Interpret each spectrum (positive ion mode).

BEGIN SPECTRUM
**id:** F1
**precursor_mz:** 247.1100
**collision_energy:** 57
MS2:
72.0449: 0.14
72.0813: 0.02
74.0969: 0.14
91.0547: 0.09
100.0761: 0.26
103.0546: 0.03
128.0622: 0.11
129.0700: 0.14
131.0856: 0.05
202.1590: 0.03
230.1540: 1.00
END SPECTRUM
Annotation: By mass alone: 129.0700 C10H9+, 100.0761 C5H10NO+, 72.0449 C3H6NO+. Formula: undetermined. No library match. The spectrum may be mixed. Observed at 1.1 min.

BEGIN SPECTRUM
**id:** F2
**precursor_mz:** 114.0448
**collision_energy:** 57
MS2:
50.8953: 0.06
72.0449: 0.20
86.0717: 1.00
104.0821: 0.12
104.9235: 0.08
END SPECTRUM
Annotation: By mass alone: 72.0449 C3H6NO+. Formula: undetermined. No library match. The spectrum may be mixed. Observed at 1.7 min.

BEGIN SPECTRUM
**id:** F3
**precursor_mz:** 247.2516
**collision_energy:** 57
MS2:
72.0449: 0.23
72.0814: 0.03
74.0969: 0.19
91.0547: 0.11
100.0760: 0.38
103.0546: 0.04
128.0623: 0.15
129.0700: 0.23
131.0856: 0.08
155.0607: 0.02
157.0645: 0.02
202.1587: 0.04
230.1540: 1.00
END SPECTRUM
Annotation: By mass alone: 74.0969 C4H12N+. Formula: undetermined. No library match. The spectrum may be mixed. Observed at 1.0 min.

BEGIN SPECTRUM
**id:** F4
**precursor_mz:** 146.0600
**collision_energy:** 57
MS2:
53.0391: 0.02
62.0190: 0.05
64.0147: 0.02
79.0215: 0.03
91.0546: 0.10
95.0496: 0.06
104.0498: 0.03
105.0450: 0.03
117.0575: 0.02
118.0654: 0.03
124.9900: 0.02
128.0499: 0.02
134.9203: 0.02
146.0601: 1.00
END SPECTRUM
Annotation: Mass differences fit H2O to 128.0499, CO to 118.0654, C2H2O to 104.0498. Tentative composition C9H8NO+. This spectrum alone may not be enough to confirm it. Observed at 0.6 min.

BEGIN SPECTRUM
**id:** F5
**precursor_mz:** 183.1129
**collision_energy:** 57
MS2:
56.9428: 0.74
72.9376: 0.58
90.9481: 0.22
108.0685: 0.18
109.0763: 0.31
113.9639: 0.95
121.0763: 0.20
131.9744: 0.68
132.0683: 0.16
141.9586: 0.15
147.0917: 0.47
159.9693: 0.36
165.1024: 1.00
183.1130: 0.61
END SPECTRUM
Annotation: Mass differences fit H2O to 165.1024, 2 H2O to 147.0917. Composition C9H15N2O2+; not identified further. Much of the strong signal is not assigned to this ion. The spectrum may be mixed. Observed at 0.7 min.

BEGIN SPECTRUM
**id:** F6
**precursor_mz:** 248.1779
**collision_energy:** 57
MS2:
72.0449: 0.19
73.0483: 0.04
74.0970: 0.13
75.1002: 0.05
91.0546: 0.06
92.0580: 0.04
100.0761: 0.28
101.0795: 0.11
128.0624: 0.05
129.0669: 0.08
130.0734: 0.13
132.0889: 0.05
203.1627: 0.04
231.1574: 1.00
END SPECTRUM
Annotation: By mass alone: 100.0761 C5H10NO+, 74.0970 C4H12N+, 72.0449 C3H6NO+. Formula: undetermined. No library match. The spectrum may be mixed. Observed at 1.0 min.

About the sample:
Acquired on: Thermo Q Exactive HF hybrid Orbitrap
Sample metadata: treatment: Milnacipranhydrochloride; run type: medium control; medium: Brain Heart Infusion; material: bacterial growth medium; dose: 20 µM; chromatography: HILIC; ACQUITY UPLC BEH Amide (150 x 2.1mm,1.7um)
Study: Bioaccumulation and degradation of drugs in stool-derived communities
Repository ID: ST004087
